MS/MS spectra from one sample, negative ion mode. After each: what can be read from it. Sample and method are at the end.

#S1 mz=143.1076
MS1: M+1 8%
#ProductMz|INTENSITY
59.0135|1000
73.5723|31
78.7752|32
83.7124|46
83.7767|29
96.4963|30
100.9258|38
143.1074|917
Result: Tentative composition C8H15O2-. Confidence 0.76. Retention time: 184 s. Energy setting: 35.
Peak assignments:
  m/z 143.1074 C8H15O2- (precursor)
  m/z 59.0135 C2H3O2-

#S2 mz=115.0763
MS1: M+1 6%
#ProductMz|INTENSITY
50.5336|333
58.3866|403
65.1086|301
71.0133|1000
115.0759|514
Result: Composition C6H11O2-; not identified further. This scan alone may not settle the call. Retention time: 184 s. Energy setting: 35.

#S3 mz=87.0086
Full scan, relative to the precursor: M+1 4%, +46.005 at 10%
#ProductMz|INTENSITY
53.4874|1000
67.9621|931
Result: Tentative composition C3H3O3-. Another ion of the same compound would help confirm this. Some main peaks are unassigned, so the spectrum may be mixed. Retention time: 183 s. Energy setting: 35.

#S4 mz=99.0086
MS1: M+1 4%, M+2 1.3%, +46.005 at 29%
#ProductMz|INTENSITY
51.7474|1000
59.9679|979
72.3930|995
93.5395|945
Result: Tentative composition C4H3O3-. Another ion of the same compound would help confirm this. Some main peaks are unassigned, so the spectrum may be mixed. Retention time: 185 s. Energy setting: 35.

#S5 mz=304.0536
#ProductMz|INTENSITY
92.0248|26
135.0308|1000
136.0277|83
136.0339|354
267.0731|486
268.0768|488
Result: [M+Cl]- of C10H12N4O5; a weak lead is Inosine, O=c1nc[nH]c2c1ncn2C1OC(CO)C(O)C1O or something close to it. What was isolated is the M+1 isotope of that ion. Confidence 0.56. Retention time: 185 s. Energy setting: 35.

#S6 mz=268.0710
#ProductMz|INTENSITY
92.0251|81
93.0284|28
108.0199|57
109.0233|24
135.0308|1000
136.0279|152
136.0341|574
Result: Unassigned. The spectrum may be mixed. Retention time: 185 s. Energy setting: 35.

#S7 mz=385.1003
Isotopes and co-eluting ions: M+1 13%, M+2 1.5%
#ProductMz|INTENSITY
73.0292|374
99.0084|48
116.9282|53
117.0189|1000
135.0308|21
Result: Not annotated. Retention time: 185 s. Energy setting: 35.

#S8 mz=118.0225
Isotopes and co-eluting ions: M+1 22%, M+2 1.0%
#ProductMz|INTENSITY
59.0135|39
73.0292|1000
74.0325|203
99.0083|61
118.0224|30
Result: Tentative composition C4H5O4-. What was isolated is the M+1 isotope of that ion. Confidence 0.88. Retention time: 183 s. Energy setting: 35.

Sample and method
Sample origin: Vibrio cholerae
Instrument: Thermo Fusion Orbitrap
Strain: N16961 background
Material: bacterial cells
Method: hilic neg
Sample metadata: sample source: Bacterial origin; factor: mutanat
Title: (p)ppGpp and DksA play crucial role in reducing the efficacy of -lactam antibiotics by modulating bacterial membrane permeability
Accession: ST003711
